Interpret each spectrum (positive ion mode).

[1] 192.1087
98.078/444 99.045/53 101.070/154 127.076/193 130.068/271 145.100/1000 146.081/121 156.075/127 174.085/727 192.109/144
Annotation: Fragments with one fitting formula: 146.081 C6H12NO3+. tR 9.7 min.

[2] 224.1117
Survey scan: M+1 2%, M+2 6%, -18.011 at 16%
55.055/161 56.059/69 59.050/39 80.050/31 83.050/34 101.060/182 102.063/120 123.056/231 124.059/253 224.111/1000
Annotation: Likely formula C11H15N2O3 ([M]+, ion C11H15N2O3+). What was isolated is the M+1 isotope of that ion. tR 10.9 min.

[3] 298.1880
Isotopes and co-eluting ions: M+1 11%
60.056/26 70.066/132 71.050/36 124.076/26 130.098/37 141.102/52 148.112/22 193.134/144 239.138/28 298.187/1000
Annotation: Best ion formula, uncertain: C13H24N5O3+. This spectrum alone may not be enough to confirm it. tR 10.5 min.
Fragment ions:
  m/z 298.187 precursor
  m/z 239.138 C10H17N5O2+•
  m/z 193.134 C11H17N2O+ (C2H7N3O2 lost)
  m/z 148.112 C10H14N+ (C3H10N4O3 lost)
  m/z 141.102 C7H13N2O+ (C6H11N3O2 lost)
  m/z 130.098 C5H12N3O+ (C8H12N2O2 lost)
  m/z 124.076 C7H10NO+ (C6H14N4O2 lost)
  m/z 71.050 C4H7O+
  m/z 70.066 C4H8N+

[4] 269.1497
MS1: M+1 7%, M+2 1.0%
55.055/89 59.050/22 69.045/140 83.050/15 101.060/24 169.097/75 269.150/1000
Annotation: Best ion formula, uncertain: C13H21N2O4+. This spectrum alone may not be enough to confirm it. tR 9.5 min.
Fragment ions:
  m/z 269.150 precursor
  m/z 169.097 C8H13N2O2+ (C5H8O2 lost)
  m/z 101.060 C5H9O2+ (C8H12N2O2 lost)
  m/z 83.050 C5H7O+ (C8H14N2O3 lost)
  m/z 69.045 C3H5N2+
  m/z 59.050 C3H7O+
  m/z 55.055 C4H7+

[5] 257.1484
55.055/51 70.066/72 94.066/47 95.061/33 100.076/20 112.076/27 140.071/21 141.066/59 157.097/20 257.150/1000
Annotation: Best ion formula, uncertain: C12H21N2O4+. Another ion of the same compound would help confirm this. The spectrum may be mixed. tR 10.1 min.
Fragment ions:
  m/z 257.150 precursor
  m/z 157.097 C7H13N2O2+ (C5H8O2 lost)
  m/z 141.066 C6H9N2O2+ (C6H12O2 lost)
  m/z 140.071 C7H10NO2+ (C5H11NO2 lost)
  m/z 112.076 C6H10NO+ (C6H11NO3 lost)
  m/z 100.076 C5H10NO+ (C7H11NO3 lost)
  m/z 95.061 C5H7N2+ (C7H14O4 lost)
  m/z 94.066 C6H8N+ (C6H13NO4 lost)
  m/z 70.066 C4H8N+ (C8H13NO4 lost)
  m/z 55.055 C4H7+

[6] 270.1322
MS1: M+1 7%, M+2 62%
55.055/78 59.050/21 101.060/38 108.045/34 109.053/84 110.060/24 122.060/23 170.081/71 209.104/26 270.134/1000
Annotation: Best ion formula, uncertain: C13H20NO5+. tR 11.8 min.
Fragment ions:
  m/z 270.134 precursor
  m/z 209.104 C11H15NO3+•
  m/z 170.081 C8H12NO3+ (C5H8O2 lost)
  m/z 122.060 C7H8NO+ (C6H12O4 lost)
  m/z 110.060 C6H8NO+ (C7H12O4 lost)
  m/z 109.053 C6H7NO+•
  m/z 108.045 C6H6NO+ (C7H14O4 lost)
  m/z 101.060 C5H9O2+ (C8H11NO3 lost)
  m/z 59.050 C3H7O+
  m/z 55.055 C4H7+

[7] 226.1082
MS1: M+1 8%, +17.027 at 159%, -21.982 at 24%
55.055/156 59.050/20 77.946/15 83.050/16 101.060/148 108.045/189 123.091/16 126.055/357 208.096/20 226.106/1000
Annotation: Likely formula C11H15NO4 ([M+H]+, ion C11H16NO4+). tR 9.0 min.
Ranked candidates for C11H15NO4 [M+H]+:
  5-(3-hydroxy-2-methyl-4-oxo-1-pyridinyl)pentanoic acid, Cc1c(O)c(=O)ccn1CCCCC(=O)O 0.24
  other 0.76
Fragment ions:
  m/z 226.106 precursor
  m/z 126.055 C6H8NO2+ (C5H8O2 lost)
  m/z 108.045 C6H6NO+ (C5H10O3 lost)
  m/z 101.060 C5H9O2+ (C6H7NO2 lost)
  m/z 83.050 C5H7O+ (C6H9NO3 lost)
  m/z 59.050 C3H7O+ (C8H9NO3 lost)
  m/z 55.055 C4H7+ (C7H9NO4 lost)

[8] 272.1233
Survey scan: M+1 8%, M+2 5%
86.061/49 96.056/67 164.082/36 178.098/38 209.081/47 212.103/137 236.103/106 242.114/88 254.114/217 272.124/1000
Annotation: Neutral losses: H2O to 254.114, CH2O to 242.114, 2 H2O to 236.103, C2H4O2 to 212.103. Tentative formulas, best first: C11H18N3O5+, score 0.82. The first would be C11H17N3O5 as [M+H]+. If C11H18N3O5+: peaks explained: 254.114 C11H16N3O4+, 242.114 C10H16N3O4+, 236.103 C11H14N3O3+, 212.103 C9H14N3O3+, 178.098 C9H12N3O+, 164.082 C8H10N3O+, 96.056 C4H6N3+, 86.061 C4H8NO+. tR 10.2 min.

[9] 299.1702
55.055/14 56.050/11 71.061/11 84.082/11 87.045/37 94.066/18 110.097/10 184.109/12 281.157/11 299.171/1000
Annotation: Fragments with one fitting formula: 110.097 C7H12N+, 94.066 C6H8N+, 87.045 C4H7O2+, 84.082 C5H10N+, 71.061 C3H7N2+. The spectrum may be mixed. tR 9.2 min.

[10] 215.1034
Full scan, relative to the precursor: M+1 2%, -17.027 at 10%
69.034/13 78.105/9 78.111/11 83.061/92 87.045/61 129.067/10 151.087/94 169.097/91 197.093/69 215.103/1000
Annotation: Best ion formula, uncertain: C9H15N2O4+. Class: Carboxylic acids and derivatives. tR 10.4 min.
Fragment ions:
  m/z 215.103 precursor
  m/z 169.097 C8H13N2O2+ (CH2O2 lost)
  m/z 151.087 C8H11N2O+ (CH2O2 + H2O lost)
  m/z 129.067 C5H9N2O2+ (C4H6O2 lost)
  m/z 87.045 C4H7O2+ (C5H8N2O2 lost)
  m/z 83.061 C4H7N2+ (C5H8O4 lost)
  m/z 69.034 C4H5O+ (C5H10N2O3 lost)

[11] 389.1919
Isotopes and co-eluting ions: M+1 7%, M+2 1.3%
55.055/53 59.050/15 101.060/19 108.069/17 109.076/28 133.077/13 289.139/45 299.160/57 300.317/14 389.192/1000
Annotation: Tentative formulas, best first: C17H29N2O8+, score 0.74. The first would be C17H28N2O8 as [M+H]+. If C17H29N2O8+: assigned ions: 299.160 C14H23N2O5+, 289.139 C12H21N2O6+, 133.077 C8H9N2+, 109.076 C6H9N2+, 101.060 C5H9O2+, 59.050 C3H7O+, 55.055 C4H7+. tR 13.0 min.

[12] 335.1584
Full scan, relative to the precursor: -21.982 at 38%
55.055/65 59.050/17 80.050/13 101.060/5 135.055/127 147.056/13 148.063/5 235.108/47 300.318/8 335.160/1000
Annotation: Fragments with one fitting formula: 80.050 C5H6N+, 55.055 C4H7+. Tentative formulas, best first: C15H24N2NaO5+, score 0.34. tR 9.4 min.

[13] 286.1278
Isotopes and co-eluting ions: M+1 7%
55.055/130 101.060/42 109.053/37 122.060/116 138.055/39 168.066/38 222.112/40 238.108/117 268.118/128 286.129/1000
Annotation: Neutral losses: H2O to 268.118, CH2O2 + H2O to 222.112. Fragments with one fitting formula: 122.060 C7H8NO+, 101.060 C5H9O2+. tR 9.2 min.

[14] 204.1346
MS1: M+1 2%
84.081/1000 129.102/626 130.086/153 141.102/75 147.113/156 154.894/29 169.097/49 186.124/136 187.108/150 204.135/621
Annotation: Tentatively GK dipeptide, NCCCCC(NC(=O)CN)C(=O)O or a related isomer (C8H17N3O3, [M+H]+). Class: Carboxylic acids and derivatives. tR 13.1 min.
Ranked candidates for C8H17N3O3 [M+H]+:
  GK dipeptide, NCCCCC(NC(=O)CN)C(=O)O 0.51
  lysylglycine, NCCCCC(N)C(=O)NCC(=O)O 0.10
  other 0.39
Fragment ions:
  m/z 204.135 precursor
  m/z 187.108 C8H15N2O3+ (NH3 lost)
  m/z 186.124 C8H16N3O2+ (H2O lost)
  m/z 169.097 C8H13N2O2+ (H2O + NH3 lost)
  m/z 147.113 C6H15N2O2+ (C2H3NO lost)
  m/z 141.102 C7H13N2O+ (CH5NO2 lost)
  m/z 130.086 C6H12NO2+ (C2H6N2O lost)
  m/z 129.102 C6H13N2O+ (C2H5NO2 lost)
  m/z 84.081 C5H10N+ (C3H8N2O3 lost)

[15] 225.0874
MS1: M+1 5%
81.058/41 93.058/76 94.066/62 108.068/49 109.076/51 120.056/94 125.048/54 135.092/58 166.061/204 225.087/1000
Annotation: Best ion formula, uncertain: C10H13N2O4+. This spectrum alone may not be enough to confirm it. tR 9.6 min.
Ranked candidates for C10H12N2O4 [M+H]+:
  3-[5-(2-carboxyethyl)pyrazin-2-yl]propanoic acid, O=C(O)CCc1cnc(CCC(=O)O)cn1 0.20
  other 0.80
Fragment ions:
  m/z 225.087 precursor
  m/z 135.092 C8H11N2+ (C2H2O4 lost)
  m/z 125.048 C6H7NO2+•
  m/z 109.076 C6H9N2+ (C4H4O4 lost)
  m/z 108.068 C6H8N2+•
  m/z 94.066 C6H8N+ (C4H5NO4 lost)
  m/z 93.058 C6H7N+•

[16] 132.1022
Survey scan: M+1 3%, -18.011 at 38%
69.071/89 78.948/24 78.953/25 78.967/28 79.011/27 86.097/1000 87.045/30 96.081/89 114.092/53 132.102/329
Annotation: Tentatively Isoleucine, CCC(C)C(N)C(=O)O or a related isomer (C6H13NO2, [M+H]+). Class: Carboxylic acids and derivatives. tR 12.4 min.
Ranked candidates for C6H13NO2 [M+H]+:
  Isoleucine, CCC(C)C(N)C(=O)O 0.26
  Leucine, CC(C)CC(N)C(=O)O 0.09
  Norleucine, CCCCC(N)C(=O)O 0.03
  other 0.62
Fragment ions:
  m/z 132.102 precursor
  m/z 114.092 C6H12NO+ (H2O lost)
  m/z 96.081 C6H10N+ (2 H2O lost)
  m/z 86.097 C5H12N+ (CH2O2 lost)
  m/z 69.071 C5H9+ (CH5NO2 lost)

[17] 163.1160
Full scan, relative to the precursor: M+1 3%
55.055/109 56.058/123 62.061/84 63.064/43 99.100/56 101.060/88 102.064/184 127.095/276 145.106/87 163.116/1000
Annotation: Best ion formula, uncertain: C7H16NO3+. What was isolated is the M+1 isotope of that ion. tR 10.9 min.

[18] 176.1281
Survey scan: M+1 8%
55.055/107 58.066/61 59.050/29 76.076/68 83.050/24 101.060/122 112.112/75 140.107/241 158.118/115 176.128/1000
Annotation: [M+H]+ of C8H17NO3; best candidate, uncertain: 5-(2-hydroxypropylamino)pentanoic acid, CC(O)CNCCCCC(=O)O. tR 9.9 min.
Ranked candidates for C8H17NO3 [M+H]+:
  5-(2-hydroxypropylamino)pentanoic acid, CC(O)CNCCCCC(=O)O 0.65
  other 0.35
Fragment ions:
  m/z 176.128 precursor
  m/z 158.118 C8H16NO2+ (H2O lost)
  m/z 140.107 C8H14NO+ (2 H2O lost)
  m/z 112.112 C7H14N+ (CH2O2 + H2O lost)
  m/z 101.060 C5H9O2+ (C3H9NO lost)
  m/z 83.050 C5H7O+ (C3H11NO2 lost)
  m/z 76.076 C3H10NO+ (C5H8O2 lost)
  m/z 59.050 C3H7O+ (C5H11NO2 lost)
  m/z 58.066 C3H8N+ (C5H10O3 lost)
  m/z 55.055 C4H7+ (C4H11NO3 lost)

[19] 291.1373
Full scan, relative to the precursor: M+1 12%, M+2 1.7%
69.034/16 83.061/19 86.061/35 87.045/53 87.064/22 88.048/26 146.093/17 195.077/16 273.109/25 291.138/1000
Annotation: Fragments with one fitting formula: 87.045 C4H7O2+, 86.061 C4H8NO+, 83.061 C4H7N2+, 69.034 C4H5O+. tR 11.7 min.

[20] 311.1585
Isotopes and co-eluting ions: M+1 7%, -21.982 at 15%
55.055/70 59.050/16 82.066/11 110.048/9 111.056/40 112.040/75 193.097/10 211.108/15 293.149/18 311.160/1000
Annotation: Likely formula C15H22N2O5 ([M+H]+, ion C15H23N2O5+). tR 9.4 min.
Ranked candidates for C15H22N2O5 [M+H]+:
  5-[[3-(4-carboxybutoxy)-2-pyridinyl]amino]pentanoic acid, O=C(O)CCCCNc1ncccc1OCCCCC(=O)O 0.33
  O=C(O)CCCCN(CCCCC(=O)O)c1ncccc1O (in silico) 0.04
  other 0.63
Fragment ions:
  m/z 311.160 precursor
  m/z 293.149 C15H21N2O4+ (H2O lost)
  m/z 211.108 C10H15N2O3+ (C5H8O2 lost)
  m/z 193.097 C10H13N2O2+ (C5H10O3 lost)
  m/z 112.040 C5H6NO2+ (C10H17NO3 lost)
  m/z 111.056 C5H7N2O+
  m/z 110.048 C5H6N2O+•
  m/z 82.066 C5H8N+
  m/z 59.050 C3H7O+
  m/z 55.055 C4H7+

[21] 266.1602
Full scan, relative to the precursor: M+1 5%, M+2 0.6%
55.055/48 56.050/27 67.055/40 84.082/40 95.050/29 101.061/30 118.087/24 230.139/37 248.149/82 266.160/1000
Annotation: Likely formula C11H23NO6 ([M+H]+, ion C11H24NO6+). tR 12.8 min.
Fragment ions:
  m/z 266.160 precursor
  m/z 248.149 C11H22NO5+ (H2O lost)
  m/z 230.139 C11H20NO4+ (2 H2O lost)
  m/z 118.087 C5H12NO2+ (C6H12O4 lost)
  m/z 101.061 C5H9O2+ (C6H15NO4 lost)
  m/z 95.050 C6H7O+ (C5H17NO5 lost)
  m/z 84.082 C5H10N+ (C6H14O6 lost)
  m/z 67.055 C5H7+ (C6H17NO6 lost)
  m/z 56.050 C3H6N+
  m/z 55.055 C4H7+

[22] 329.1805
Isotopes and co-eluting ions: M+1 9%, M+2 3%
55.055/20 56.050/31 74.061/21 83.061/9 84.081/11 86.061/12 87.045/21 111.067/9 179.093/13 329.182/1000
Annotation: Fragments with one fitting formula: 87.045 C4H7O2+, 86.061 C4H8NO+, 84.081 C5H10N+, 83.061 C4H7N2+, 74.061 C3H8NO+, 56.050 C3H6N+, 55.055 C4H7+. tR 9.8 min.

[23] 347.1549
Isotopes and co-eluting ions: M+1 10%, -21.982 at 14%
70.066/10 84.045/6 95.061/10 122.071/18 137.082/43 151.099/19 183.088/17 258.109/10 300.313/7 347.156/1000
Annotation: Fragments with one fitting formula: 122.071 C6H8N3+, 95.061 C5H7N2+, 84.045 C4H6NO+, 70.066 C4H8N+. Tentative formulas, best first: C13H23N4O7+, score 0.11. tR 11.2 min.

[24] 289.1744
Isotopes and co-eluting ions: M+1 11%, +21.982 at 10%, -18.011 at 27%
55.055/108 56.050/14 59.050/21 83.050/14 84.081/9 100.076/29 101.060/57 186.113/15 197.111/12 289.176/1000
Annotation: Fragments with one fitting formula: 101.060 C5H9O2+, 84.081 C5H10N+, 83.050 C5H7O+, 59.050 C3H7O+, 56.050 C3H6N+, 55.055 C4H7+. tR 9.2 min.

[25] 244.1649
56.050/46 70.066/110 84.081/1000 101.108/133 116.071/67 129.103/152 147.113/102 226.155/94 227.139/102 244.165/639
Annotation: Tentatively Lysylproline, NCCCCC(N)C(=O)N1CCCC1C(=O)O or a related isomer (C11H21N3O3, [M+H]+). Class: Carboxylic acids and derivatives. The spectrum may be mixed. tR 12.2 min.
Ranked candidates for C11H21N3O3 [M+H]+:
  Lysylproline, NCCCCC(N)C(=O)N1CCCC1C(=O)O 0.65
  other 0.35
Fragment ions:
  m/z 244.165 precursor
  m/z 227.139 C11H19N2O3+ (NH3 lost)
  m/z 226.155 C11H20N3O2+ (H2O lost)
  m/z 147.113 C6H15N2O2+ (C5H7NO lost)
  m/z 129.103 C6H13N2O+ (C5H9NO2 lost)
  m/z 116.071 C5H10NO2+ (C6H12N2O lost)
  m/z 101.108 C5H13N2+ (C6H9NO3 lost)
  m/z 84.081 C5H10N+ (C6H12N2O3 lost)
  m/z 70.066 C4H8N+ (C7H14N2O3 lost)
  m/z 56.050 C3H6N+ (C8H16N2O3 lost)

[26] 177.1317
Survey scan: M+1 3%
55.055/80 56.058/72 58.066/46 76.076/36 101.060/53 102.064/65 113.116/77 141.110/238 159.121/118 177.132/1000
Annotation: Composition C8H18NO3+; not identified further. What was isolated is the M+1 isotope of that ion. tR 9.8 min.

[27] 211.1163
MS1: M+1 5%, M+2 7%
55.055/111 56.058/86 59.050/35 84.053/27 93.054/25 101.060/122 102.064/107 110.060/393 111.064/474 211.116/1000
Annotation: Composition C11H16NO3+; not identified further. What was isolated is the M+1 isotope of that ion. tR 9.7 min.

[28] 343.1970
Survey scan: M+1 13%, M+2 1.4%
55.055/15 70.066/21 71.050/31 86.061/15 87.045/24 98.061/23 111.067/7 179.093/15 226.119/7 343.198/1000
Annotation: Best ion formula, uncertain: C15H27N4O5+. This spectrum alone may not be enough to confirm it. tR 9.6 min.
Fragment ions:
  m/z 343.198 precursor
  m/z 226.119 C10H16N3O3+ (C5H11NO2 lost)
  m/z 179.093 C8H11N4O+ (C7H16O4 lost)
  m/z 111.067 C4H7N4+
  m/z 98.061 C5H8NO+
  m/z 87.045 C4H7O2+
  m/z 86.061 C4H8NO+
  m/z 71.050 C4H7O+
  m/z 70.066 C4H8N+
  m/z 55.055 C4H7+

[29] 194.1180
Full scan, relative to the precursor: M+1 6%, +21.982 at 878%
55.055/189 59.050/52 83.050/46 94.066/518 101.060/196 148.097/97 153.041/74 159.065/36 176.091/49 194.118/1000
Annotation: Best ion formula, uncertain: C11H16NO2+. tR 8.7 min.
Fragment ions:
  m/z 194.118 precursor
  m/z 101.060 C5H9O2+ (C6H7N lost)
  m/z 94.066 C6H8N+ (C5H8O2 lost)
  m/z 83.050 C5H7O+ (C6H9NO lost)
  m/z 59.050 C3H7O+ (C8H9NO lost)
  m/z 55.055 C4H7+ (C7H9NO2 lost)

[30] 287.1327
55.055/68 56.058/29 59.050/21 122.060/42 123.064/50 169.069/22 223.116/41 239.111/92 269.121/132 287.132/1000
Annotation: Composition C13H20NO6+; not identified further. What was isolated is the M+1 isotope of that ion. The spectrum may be mixed. tR 9.4 min.

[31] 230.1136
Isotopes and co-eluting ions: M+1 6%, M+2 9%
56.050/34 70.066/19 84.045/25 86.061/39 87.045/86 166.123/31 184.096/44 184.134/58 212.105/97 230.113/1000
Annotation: Composition C9H16N3O4+; not identified further. This scan alone may not settle the call. tR 9.7 min.
Fragment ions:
  m/z 230.113 precursor
  m/z 87.045 C4H7O2+ (C5H9N3O2 lost)
  m/z 86.061 C4H8NO+ (C5H8N2O3 lost)
  m/z 84.045 C4H6NO+ (C5H10N2O3 lost)
  m/z 70.066 C4H8N+ (C5H8N2O4 lost)
  m/z 56.050 C3H6N+ (C6H10N2O4 lost)

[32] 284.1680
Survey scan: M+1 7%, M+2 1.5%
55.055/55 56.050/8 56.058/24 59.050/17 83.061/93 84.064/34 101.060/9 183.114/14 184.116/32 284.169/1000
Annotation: Fragments with one fitting formula: 101.060 C5H9O2+, 83.061 C4H7N2+, 59.050 C3H7O+, 56.050 C3H6N+, 55.055 C4H7+. tR 8.8 min.

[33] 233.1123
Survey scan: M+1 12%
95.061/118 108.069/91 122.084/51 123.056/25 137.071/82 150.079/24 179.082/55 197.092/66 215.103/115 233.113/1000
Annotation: Likely formula C9H16N2O5 ([M+H]+, ion C9H17N2O5+). tR 10.0 min.
Ranked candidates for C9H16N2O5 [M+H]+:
  CC(O)c1ncc(C(O)C(O)C(O)CO)[nH]1 0.38
  other 0.62
Fragment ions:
  m/z 233.113 precursor
  m/z 215.103 C9H15N2O4+ (H2O lost)
  m/z 197.092 C9H13N2O3+ (2 H2O lost)
  m/z 179.082 C9H11N2O2+ (3 H2O lost)
  m/z 150.079 C8H10N2O+•
  m/z 137.071 C7H9N2O+ (C2H8O4 lost)
  m/z 123.056 C6H7N2O+ (C3H10O4 lost)
  m/z 122.084 C7H10N2+•
  m/z 108.069 C6H8N2+•
  m/z 95.061 C5H7N2+ (C4H10O5 lost)

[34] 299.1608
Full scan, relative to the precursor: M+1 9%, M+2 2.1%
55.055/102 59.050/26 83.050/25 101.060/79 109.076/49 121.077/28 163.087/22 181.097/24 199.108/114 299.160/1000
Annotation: Tentative formulas, best first: C14H23N2O5+, score 0.89. The first would be C14H22N2O5 as [M+H]+. If C14H23N2O5+: assigned ions: 199.108 C9H15N2O3+, 181.097 C9H13N2O2+, 163.087 C9H11N2O+, 121.077 C7H9N2+, 109.076 C6H9N2+, 101.060 C5H9O2+, 83.050 C5H7O+, 59.050 C3H7O+, 55.055 C4H7+. tR 11.6 min.

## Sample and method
Organism: Homo sapiens
MS platform: Thermo Q Exactive HF hybrid Orbitrap
This injection: clinical group: peanut allergic; material: feces; chromatography: HILIC; SeQuant ZIC-pHILIC (150 x 2.1 mm,5um); allergic infant: Allergic 8 yrs
Title: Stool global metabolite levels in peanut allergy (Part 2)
